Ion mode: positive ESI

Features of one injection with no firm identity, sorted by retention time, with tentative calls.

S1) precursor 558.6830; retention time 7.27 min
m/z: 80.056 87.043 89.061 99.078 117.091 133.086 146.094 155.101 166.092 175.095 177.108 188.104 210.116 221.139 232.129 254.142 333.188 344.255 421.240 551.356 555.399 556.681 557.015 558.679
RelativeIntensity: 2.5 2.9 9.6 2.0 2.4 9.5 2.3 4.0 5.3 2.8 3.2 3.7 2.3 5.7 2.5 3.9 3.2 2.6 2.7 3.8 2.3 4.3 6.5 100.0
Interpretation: Small ions: 133.086 C6H13O3+, 87.043 C4H7O2+. Commonly read as 133.086 (polyethylene glycol unit), though other structures fit. No confident formula. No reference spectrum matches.

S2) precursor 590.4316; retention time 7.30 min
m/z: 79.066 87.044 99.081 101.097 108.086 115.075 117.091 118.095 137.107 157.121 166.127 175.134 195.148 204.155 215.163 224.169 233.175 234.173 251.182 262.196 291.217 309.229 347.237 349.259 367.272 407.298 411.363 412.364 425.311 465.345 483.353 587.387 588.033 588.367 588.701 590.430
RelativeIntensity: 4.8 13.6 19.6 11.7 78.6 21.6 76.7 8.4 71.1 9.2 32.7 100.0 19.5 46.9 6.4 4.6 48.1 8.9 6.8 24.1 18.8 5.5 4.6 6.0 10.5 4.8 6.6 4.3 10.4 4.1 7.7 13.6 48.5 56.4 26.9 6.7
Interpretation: Small ions: 137.107 C8H13N2+, 117.091 C6H13O2+, 115.075 C6H11O2+, 101.097 C6H13O+, 99.081 C6H11O+, 87.044 C4H7O2+. No confident formula. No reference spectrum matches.

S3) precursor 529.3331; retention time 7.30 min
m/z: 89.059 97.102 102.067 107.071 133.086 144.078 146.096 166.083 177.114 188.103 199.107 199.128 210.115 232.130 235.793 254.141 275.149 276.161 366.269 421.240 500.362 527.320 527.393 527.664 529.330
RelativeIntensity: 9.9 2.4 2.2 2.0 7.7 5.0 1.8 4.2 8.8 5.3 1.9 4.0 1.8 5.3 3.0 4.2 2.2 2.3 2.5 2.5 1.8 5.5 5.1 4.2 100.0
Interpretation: Small ions: 146.096 C10H12N+, 133.086 C6H13O3+, 89.059 C4H9O2+. Commonly read as 133.086 (polyethylene glycol unit), 89.059 (polyethylene glycol unit), though other structures fit. No confident formula. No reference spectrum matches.

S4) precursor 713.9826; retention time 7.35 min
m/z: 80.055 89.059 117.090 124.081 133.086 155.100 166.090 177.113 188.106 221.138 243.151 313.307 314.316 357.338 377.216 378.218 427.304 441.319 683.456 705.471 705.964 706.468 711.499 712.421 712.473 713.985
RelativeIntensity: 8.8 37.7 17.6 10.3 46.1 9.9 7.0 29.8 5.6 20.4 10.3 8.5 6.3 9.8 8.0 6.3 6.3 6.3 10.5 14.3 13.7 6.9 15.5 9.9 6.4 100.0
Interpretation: Small ions: 133.086 C6H13O3+, 89.059 C4H9O2+. Commonly read as 133.086 (polyethylene glycol unit), 89.059 (polyethylene glycol unit), though other structures fit. No confident formula. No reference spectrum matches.

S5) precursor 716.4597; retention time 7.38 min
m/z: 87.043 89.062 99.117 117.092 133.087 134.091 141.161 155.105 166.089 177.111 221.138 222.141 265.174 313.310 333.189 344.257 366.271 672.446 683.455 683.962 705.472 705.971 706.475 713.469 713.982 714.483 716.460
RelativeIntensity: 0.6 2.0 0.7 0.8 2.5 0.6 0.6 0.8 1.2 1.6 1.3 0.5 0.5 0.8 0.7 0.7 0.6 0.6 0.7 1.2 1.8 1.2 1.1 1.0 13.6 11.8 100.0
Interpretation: Best ion formula, uncertain: C34H70NO12S+. This scan alone may not settle the call.

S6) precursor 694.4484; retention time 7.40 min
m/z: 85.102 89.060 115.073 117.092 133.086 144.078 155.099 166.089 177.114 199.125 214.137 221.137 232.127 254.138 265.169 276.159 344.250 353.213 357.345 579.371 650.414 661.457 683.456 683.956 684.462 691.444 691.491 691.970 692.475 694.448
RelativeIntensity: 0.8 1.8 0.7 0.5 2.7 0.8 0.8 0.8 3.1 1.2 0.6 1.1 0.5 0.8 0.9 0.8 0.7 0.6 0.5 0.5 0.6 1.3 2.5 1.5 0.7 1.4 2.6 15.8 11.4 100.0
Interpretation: Small ions: 133.086 C6H13O3+, 89.060 C4H9O2+. Commonly read as 133.086 (polyethylene glycol unit), though other structures fit. No confident formula. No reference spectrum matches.

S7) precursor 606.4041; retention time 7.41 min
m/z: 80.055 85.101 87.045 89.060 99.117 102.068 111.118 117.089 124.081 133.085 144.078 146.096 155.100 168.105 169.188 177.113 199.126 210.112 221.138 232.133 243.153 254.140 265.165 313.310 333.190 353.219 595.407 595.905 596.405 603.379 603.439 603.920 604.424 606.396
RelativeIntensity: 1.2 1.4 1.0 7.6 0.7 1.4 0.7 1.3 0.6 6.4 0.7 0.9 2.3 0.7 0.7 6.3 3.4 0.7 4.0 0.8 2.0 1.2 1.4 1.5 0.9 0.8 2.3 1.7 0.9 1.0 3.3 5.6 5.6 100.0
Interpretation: Small ions: 99.117 C7H15+, 89.060 C4H9O2+, 85.101 C6H13+. Commonly read as 89.060 (polyethylene glycol unit), though other structures fit. No confident formula. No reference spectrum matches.

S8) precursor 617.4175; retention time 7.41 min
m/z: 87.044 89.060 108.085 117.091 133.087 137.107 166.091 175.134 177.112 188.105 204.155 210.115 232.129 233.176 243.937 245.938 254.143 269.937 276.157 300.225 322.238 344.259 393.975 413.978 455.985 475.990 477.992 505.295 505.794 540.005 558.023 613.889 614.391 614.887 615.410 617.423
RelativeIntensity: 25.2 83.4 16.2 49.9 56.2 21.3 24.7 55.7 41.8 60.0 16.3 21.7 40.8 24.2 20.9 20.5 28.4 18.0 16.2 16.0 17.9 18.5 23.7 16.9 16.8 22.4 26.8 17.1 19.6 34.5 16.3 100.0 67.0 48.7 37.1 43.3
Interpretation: Small ions: 137.107 C8H13N2+, 133.087 C6H13O3+, 117.091 C6H13O2+, 89.060 C4H9O2+, 87.044 C4H7O2+. Commonly read as 133.087 (polyethylene glycol unit), 89.060 (polyethylene glycol unit), though other structures fit. No confident formula. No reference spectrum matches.

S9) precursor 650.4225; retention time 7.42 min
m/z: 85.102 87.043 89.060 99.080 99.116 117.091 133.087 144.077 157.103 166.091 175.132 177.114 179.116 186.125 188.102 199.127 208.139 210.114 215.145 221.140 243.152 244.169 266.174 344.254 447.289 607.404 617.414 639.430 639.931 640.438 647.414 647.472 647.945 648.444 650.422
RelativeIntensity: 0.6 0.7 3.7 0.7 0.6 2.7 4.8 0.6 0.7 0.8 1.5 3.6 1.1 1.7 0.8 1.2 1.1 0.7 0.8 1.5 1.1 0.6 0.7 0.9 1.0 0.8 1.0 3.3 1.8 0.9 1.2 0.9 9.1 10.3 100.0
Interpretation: Small ions: 144.077 C5H10N3O2+, 133.087 C6H13O3+, 117.091 C6H13O2+, 99.116 C7H15+, 89.060 C4H9O2+. Commonly read as 133.087 (polyethylene glycol unit), 89.060 (polyethylene glycol unit), though other structures fit. No confident formula. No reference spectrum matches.

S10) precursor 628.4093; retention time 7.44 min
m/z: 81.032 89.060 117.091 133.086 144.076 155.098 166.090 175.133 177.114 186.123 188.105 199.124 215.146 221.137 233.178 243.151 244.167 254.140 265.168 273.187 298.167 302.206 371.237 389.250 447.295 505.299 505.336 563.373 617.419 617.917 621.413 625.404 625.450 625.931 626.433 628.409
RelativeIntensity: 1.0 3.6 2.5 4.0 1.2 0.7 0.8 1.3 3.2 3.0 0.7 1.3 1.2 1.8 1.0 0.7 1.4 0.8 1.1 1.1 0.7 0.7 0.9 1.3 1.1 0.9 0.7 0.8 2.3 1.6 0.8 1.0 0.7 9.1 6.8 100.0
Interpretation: Best ion formula, uncertain: C30H62NO10S+. This scan alone may not settle the call.

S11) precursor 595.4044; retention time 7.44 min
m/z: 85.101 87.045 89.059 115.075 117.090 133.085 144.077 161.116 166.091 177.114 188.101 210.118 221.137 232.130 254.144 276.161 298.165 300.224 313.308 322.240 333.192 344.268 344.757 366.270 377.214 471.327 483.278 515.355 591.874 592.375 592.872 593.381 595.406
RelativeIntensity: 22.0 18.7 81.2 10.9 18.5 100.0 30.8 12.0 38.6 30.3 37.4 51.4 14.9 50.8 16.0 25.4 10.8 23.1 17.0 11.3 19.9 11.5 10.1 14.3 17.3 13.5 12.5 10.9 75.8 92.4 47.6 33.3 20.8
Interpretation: Small ions: 89.059 C4H9O2+, 87.045 C4H7O2+, 85.101 C6H13+. Commonly read as 89.059 (polyethylene glycol unit), though other structures fit. No confident formula. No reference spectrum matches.

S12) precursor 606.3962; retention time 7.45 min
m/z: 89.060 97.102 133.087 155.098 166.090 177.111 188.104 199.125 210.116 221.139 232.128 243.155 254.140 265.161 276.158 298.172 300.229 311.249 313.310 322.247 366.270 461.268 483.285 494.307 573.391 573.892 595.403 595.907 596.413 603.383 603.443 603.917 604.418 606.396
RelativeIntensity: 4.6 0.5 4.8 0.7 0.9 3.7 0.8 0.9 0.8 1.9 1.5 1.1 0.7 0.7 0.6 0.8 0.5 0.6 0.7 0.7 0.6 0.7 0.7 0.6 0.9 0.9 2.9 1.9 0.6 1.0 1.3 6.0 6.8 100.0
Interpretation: Small ions: 97.102 C7H13+, 89.060 C4H9O2+. Commonly read as 89.060 (polyethylene glycol unit), though other structures fit. No confident formula. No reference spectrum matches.

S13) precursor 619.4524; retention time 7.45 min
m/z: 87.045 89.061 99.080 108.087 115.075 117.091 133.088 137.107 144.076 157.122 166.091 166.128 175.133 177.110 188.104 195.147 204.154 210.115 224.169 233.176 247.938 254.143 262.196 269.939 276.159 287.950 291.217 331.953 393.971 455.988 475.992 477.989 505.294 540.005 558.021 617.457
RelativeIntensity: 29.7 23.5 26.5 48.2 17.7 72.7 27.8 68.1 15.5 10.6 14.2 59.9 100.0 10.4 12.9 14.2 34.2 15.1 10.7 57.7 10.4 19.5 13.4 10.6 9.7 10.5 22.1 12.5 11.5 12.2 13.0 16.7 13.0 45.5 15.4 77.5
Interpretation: Small ions: 144.076 C5H10N3O2+, 137.107 C8H13N2+, 87.045 C4H7O2+. No confident formula. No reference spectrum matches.

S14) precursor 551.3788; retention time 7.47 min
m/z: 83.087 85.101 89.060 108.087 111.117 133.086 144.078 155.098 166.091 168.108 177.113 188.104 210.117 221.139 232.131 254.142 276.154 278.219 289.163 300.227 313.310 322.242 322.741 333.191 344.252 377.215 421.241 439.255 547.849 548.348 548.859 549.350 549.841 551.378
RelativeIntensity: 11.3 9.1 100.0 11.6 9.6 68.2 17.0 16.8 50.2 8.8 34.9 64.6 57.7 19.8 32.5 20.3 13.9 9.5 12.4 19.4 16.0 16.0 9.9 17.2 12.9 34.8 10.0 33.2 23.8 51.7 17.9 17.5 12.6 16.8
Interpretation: Small ions: 133.086 C6H13O3+, 111.117 C8H15+, 89.060 C4H9O2+, 85.101 C6H13+. Commonly read as 133.086 (polyethylene glycol unit), 89.060 (polyethylene glycol unit), though other structures fit. No confident formula. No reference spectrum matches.

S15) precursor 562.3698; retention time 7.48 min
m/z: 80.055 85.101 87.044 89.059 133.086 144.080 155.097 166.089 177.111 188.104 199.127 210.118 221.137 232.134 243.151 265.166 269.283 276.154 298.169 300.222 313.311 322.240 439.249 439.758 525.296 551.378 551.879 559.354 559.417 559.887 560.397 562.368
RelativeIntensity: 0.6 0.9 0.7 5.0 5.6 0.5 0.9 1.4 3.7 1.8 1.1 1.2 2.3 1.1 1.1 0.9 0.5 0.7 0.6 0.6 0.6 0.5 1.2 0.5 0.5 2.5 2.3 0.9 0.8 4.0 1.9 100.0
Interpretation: Small ions: 133.086 C6H13O3+, 89.059 C4H9O2+, 87.044 C4H7O2+, 85.101 C6H13+. Commonly read as 133.086 (polyethylene glycol unit), 89.059 (polyethylene glycol unit), though other structures fit. No confident formula. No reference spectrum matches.

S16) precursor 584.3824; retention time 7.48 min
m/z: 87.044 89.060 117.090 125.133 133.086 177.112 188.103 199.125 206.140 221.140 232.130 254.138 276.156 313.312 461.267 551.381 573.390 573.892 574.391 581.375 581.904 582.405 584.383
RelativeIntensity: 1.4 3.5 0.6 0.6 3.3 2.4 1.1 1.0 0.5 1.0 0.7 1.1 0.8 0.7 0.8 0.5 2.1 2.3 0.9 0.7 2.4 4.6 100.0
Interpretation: Small ions: 133.086 C6H13O3+, 125.133 C9H17+, 89.060 C4H9O2+, 87.044 C4H7O2+. Commonly read as 133.086 (polyethylene glycol unit), 89.060 (polyethylene glycol unit), though other structures fit. No confident formula. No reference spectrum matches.
